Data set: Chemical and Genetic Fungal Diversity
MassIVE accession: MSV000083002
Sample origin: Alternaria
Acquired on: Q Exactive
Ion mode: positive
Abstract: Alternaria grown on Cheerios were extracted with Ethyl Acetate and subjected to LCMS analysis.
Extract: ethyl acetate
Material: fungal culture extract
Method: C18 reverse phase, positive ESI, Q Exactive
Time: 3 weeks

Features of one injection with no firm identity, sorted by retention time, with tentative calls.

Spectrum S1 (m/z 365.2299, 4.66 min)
55.0545 14 C4H7+
59.0493 37 C3H7O+
69.0698 15 C5H9+
81.0697 15 C6H9+
83.0853 24 C6H11+
93.0697 17 C7H9+
95.0854 17 C7H11+
97.1010 17 C7H13+
105.0697 9 C8H9+
107.0854 14 C8H11+
109.1010 14 C8H13+
119.0854 12 C9H11+
121.1009 11
123.0802 7 C8H11O+
123.1166 8 C9H15+
133.1010 11 C10H13+
145.1008 10 C11H13+
147.1166 8 C11H15+
149.0594 7 C9H9O2+
149.0959 7 C10H13O+
157.1007 7 C12H13+
161.0958 14 C11H13O+
171.1164 7 C13H15+
184.0754 8
187.0750 43 C12H11O2+
189.0909 10 C12H13O2+
203.1063 7 C13H15O2+
205.0855 7 C12H13O3+
215.1061 9
233.1166 18 C14H17O3+
241.1221 9
311.1995 13 C21H27O2+ loss of 3 H2O
329.2103 19 C21H29O3+ loss of 2 H2O
347.2206 100 C21H31O4+ loss of H2O
348.2227 17
365.2318 96 precursor
Identity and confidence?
Best ion formula, uncertain: C21H33O5+. A better scan would help confirm this.

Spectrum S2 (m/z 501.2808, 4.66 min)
81.0698 1 C6H9+
85.0646 1 C5H9O+
93.0697 1 C7H9+
95.0491 1
95.0854 1 C7H11+
97.0648 1 C6H9O+
113.0596 1 C6H9O2+
123.0802 1
133.1009 1 C10H13+
173.0960 1
221.0777 2 C10H14NaO4+
233.0780 1 C11H14NaO4+
234.0819 1
311.1985 1 C19H28NaO2+
327.1953 1 C21H27O3+
405.2420 1 C27H33O3+ loss of H9NaO4
407.2550 1
423.2522 1 C27H35O4+ loss of H7NaO3
424.2545 1
425.2650 1
440.2821 1
441.2635 1 C27H37O5+ loss of H5NaO2
443.2789 1 C27H39O5+ loss of H3NaO2
459.2723 2
460.2768 1
461.2878 2
465.2578 1
483.2704 16 C27H40NaO6+ loss of H2O
484.2737 3
501.2808 100 precursor
Annotation?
Best ion formula, uncertain: C27H42NaO7+. A better scan would help confirm this.

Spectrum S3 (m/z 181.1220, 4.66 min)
56.9650 5
57.0701 2 C4H9+
67.0542 3 C5H7+
79.0541 3 C6H7+
81.0697 6 C6H9+
83.0489 2 C5H7O+ loss of C6H10O
93.0697 8 C7H9+ loss of C4H8O2
95.0489 4 C6H7O+ loss of C5H10O
95.0853 7 C7H11+ loss of C4H6O2
97.0282 2 C5H5O2+ loss of C6H12
97.0645 3 C6H9O+ loss of C5H8O
107.0853 11 C8H11+ loss of C3H6O2
111.0800 2 C7H11O+ loss of C4H6O
120.0441 11
121.0474 2
121.0645 6 C8H9O+ loss of C3H8O
121.1009 13
122.0597 3
123.0438 3 C7H7O2+ loss of C4H10
123.0801 2 C8H11O+ loss of C3H6O
135.0802 5 C9H11O+ loss of C2H6O
135.1165 18 C10H15+ loss of CH2O2
136.0754 2
138.0547 2
138.0910 2
139.0384 4
139.0751 6 C8H11O2+ loss of C3H6
140.0694 3
145.1009 5 C11H13+ loss of 2 H2O
152.1065 3
153.0907 2 C9H13O2+ loss of C2H4
157.9924 2
163.0747 7
163.1113 15 C11H15O+ loss of H2O
164.0695 3
181.1217 100 precursor
What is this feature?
Likely formula C11H16O2 ([M+H]+, ion C11H17O2+).
Possible structures for C11H16O2 [M+H]+ (probability): Dihydroactinidiolide, CC1(C)CCCC2(C)OC(=O)C=C12 (44%); none of these (56%)

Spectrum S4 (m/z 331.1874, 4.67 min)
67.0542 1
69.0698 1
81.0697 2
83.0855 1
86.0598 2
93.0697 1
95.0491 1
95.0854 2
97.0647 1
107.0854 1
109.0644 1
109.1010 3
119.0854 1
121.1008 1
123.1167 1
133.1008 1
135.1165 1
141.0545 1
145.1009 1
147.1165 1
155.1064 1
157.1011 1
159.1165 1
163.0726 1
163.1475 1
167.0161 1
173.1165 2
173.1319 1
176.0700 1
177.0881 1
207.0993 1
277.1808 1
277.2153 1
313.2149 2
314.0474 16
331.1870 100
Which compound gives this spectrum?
Best ion formula, uncertain: C18H28NaO4+. A better scan would help confirm this.

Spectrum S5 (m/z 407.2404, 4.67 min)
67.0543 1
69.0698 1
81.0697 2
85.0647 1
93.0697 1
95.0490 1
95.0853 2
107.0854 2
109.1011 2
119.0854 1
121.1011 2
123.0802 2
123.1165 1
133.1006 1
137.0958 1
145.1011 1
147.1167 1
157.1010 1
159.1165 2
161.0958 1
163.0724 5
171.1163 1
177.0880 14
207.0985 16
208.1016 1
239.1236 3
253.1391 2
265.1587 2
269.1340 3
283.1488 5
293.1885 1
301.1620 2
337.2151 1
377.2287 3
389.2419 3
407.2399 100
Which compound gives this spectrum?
Best ion formula, uncertain: C23H35O6+. A better scan would help confirm this.

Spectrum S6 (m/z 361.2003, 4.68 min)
67.0542 17 C5H7+
81.0697 26 C6H9+
93.0698 25 C7H9+
95.0490 37 C6H7O+
95.0854 48 C7H11+
107.0853 27 C8H11+
109.1012 26 C8H13+
119.0854 26 C9H11+
121.1010 24
123.0438 62 C7H7O2+
133.1009 23 C10H13+
141.0544 24 C7H9O3+
145.1009 28 C11H13+
147.1164 32 C11H15+
159.1165 19 C12H15+
161.0957 23 C11H13O+
163.0733 18
165.0909 19 C10H13O2+
175.1474 20 C13H19+
177.0881 74
178.0920 50
201.0899 18 C13H13O2+
201.1272 16 C14H17O+
203.1427 41 C14H19O+
207.0986 35
208.1019 30
221.1530 22 C14H21O2+
279.1729 18 C20H23O+ loss of CH6O4
297.1845 35 C20H25O2+ loss of CH2O2 + H2O
307.1677 19 C21H23O2+ loss of 3 H2O
315.1313 22
315.1943 36 C20H27O3+ loss of CH2O2
325.1785 59 C21H25O3+ loss of 2 H2O
343.1896 100 C21H27O4+ loss of H2O
344.1887 21
361.1995 84 precursor
Identity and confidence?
Likely formula C21H28O5 ([M+H]+, ion C21H29O5+). Class: Prenol lipids.

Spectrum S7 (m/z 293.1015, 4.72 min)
67.0542 5 C5H7+
81.0698 7 C6H9+
83.0490 6 C5H7O+
93.0697 6 C7H9+
95.0854 10 C7H11+
105.0697 5 C8H9+
107.0853 8 C8H11+
109.1010 7 C8H13+
119.0853 7 C9H11+
121.1010 6
133.1010 7 C10H13+
139.0388 24 C7H7O3+
145.1010 8 C11H13+
147.1165 4 C11H15+
149.0959 5 C10H13O+
149.1322 6
151.1114 4
159.1165 5 C12H15+
161.1322 4 C12H17+
201.0907 8 C13H13O2+ loss of C2H4O4
213.0904 5 C14H13O2+ loss of CH4O4
229.0856 23 C14H13O3+ loss of CH2O2 + H2O
231.1011 5 C14H15O3+ loss of CH2O3
233.1181 6
239.0697 7 C15H11O3+ loss of 3 H2O
242.1240 28
247.1316 5
251.1293 31
257.0804 100 C15H13O4+ loss of 2 H2O
257.1884 5
258.0836 9
260.1347 8
263.1392 4
275.0912 34 C15H15O5+ loss of H2O
275.1261 4
275.1998 20
What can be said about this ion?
[M+H]+ of C15H16O6; a weak lead is Altenuene, COc1cc(O)c2c(c1)C1=CC(O)C(O)CC1(C)OC2=O or something close to it.
Possible structures for C15H16O6 [M+H]+ (probability): Altenuene, COc1cc(O)c2c(c1)C1=CC(O)C(O)CC1(C)OC2=O (47%); none of these (53%)

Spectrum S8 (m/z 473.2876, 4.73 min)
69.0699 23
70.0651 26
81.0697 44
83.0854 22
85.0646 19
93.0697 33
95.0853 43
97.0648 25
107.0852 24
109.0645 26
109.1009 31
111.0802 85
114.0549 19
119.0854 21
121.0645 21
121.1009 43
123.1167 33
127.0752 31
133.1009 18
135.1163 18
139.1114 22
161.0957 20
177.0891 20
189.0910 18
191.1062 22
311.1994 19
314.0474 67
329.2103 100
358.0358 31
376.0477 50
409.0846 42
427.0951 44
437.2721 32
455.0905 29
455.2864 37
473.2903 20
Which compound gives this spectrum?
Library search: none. No confident formula. Small ions: 139.1114 C9H15O+, 135.1163 C10H15+, 133.1009 C10H13+, 127.0752 C7H11O2+, 123.1167 C9H15+, 121.0645 C8H9O+, 119.0854 C9H11+, 114.0549 C5H8NO2+, 111.0802 C7H11O+, 109.1009 C8H13+, 109.0645 C7H9O+, 107.0852 C8H11+, 97.0648 C6H9O+, 95.0853 C7H11+, 93.0697 C7H9+, 85.0646 C5H9O+, 83.0854 C6H11+, 81.0697 C6H9+, 70.0651 C4H8N+, 69.0699 C5H9+. Often a marker: 70.0651 (proline immonium); isomers are possible.

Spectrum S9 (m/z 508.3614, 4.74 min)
219.1738 4
313.2154 16
341.2105 7
391.2616 11 C27H35O2+
409.2726 100 C27H37O3+ loss of C2H13NO3
410.2761 15
427.2828 22 C27H39O4+ loss of C2H11NO2
428.2863 4
445.2937 98 C27H41O5+ loss of C2H9NO
446.2971 15
Annotation?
Likely formula C29H46O6 ([M+NH4]+, ion C29H50NO6+).

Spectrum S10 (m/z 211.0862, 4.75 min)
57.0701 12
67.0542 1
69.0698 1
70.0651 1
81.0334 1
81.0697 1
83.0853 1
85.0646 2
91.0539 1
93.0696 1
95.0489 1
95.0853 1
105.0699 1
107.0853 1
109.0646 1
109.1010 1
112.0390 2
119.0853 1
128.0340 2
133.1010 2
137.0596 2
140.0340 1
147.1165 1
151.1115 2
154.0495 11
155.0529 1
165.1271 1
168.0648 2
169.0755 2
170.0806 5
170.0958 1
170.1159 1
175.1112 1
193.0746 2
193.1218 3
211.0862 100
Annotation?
Best ion formula, uncertain: C13H11N2O+. This spectrum alone may not be enough to confirm it.

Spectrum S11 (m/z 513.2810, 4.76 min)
317.1347 2 C16H22NaO5+
387.2131 32 C21H32NaO5+
388.2166 4
513.2814 100 precursor
Which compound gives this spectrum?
Likely formula C28H42O7 ([M+Na]+, ion C28H42NaO7+).

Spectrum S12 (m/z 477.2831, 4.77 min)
67.0543 20 C5H7+
81.0698 9 C6H9+
85.0646 72 C5H9O+
95.0490 24 C6H7O+
95.0853 13 C7H11+
107.0853 12 C8H11+
113.0595 74 C6H9O2+
121.1010 9
123.0802 17 C8H11O+
125.0957 8 C8H13O+
133.1009 9 C10H13+
139.0387 8 C7H7O3+
143.0852 11 C11H11+
145.1007 10 C11H13+
159.1165 11 C12H15+
173.0957 20 C12H13O+
214.1072 10
244.0158 20
263.1420 10
281.1530 79
282.1565 9
293.1883 8
299.1635 20 C19H23O3+
311.1999 34 C21H27O2+
317.1732 10 C19H25O4+
365.2094 14 C24H29O3+
383.2202 12 C24H31O4+ loss of C3H10O3
401.2312 27 C24H33O5+ loss of C3H8O2
405.2401 22
423.2502 41
424.2522 11
441.2603 33
442.2605 12
459.2722 100 C27H39O6+ loss of H2O
460.2756 22
477.2864 65 precursor
Best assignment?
Likely formula C27H40O7 ([M+H]+, ion C27H41O7+).

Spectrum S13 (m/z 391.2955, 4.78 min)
57.0701 5 C4H9+
71.0854 7 C5H11+
86.0598 61 C4H8NO+
98.0599 43 C5H8NO+
115.0864 93 C5H11N2O+
140.0703 10 C7H10NO2+
149.0230 47 C8H5O3+
167.0335 6
177.0880 3
391.2961 100 precursor
What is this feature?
Best ion formula, uncertain: C23H39N2O3+.

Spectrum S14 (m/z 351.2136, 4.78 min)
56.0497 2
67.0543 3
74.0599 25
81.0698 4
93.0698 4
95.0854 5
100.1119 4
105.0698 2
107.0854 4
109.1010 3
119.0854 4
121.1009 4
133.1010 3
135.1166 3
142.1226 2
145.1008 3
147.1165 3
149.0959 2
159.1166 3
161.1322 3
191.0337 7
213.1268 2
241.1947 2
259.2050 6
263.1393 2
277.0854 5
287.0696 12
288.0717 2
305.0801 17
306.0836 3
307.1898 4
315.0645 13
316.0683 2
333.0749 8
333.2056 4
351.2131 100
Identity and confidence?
Composition C18H32NaO5+; not identified further. A better scan would help confirm this.

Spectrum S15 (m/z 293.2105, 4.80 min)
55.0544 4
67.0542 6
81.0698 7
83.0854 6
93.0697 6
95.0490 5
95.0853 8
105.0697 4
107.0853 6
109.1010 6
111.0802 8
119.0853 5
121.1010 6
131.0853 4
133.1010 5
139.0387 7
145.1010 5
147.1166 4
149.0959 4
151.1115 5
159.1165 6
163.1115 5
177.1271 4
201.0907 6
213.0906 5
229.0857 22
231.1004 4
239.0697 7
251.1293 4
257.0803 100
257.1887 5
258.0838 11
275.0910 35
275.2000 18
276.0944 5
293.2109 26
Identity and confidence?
Composition C18H29O3+; not identified further. Some main peaks are unassigned, so the spectrum may be mixed.

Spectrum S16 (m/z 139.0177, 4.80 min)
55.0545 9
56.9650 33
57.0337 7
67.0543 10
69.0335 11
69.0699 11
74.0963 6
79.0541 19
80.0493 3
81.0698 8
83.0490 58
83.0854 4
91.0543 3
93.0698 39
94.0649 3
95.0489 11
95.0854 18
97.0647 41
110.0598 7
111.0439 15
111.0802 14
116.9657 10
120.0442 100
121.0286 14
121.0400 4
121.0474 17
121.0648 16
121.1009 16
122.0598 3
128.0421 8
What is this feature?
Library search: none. No confident formula. Small ions: 57.0337 C3H5O+, 55.0545 C4H7+.
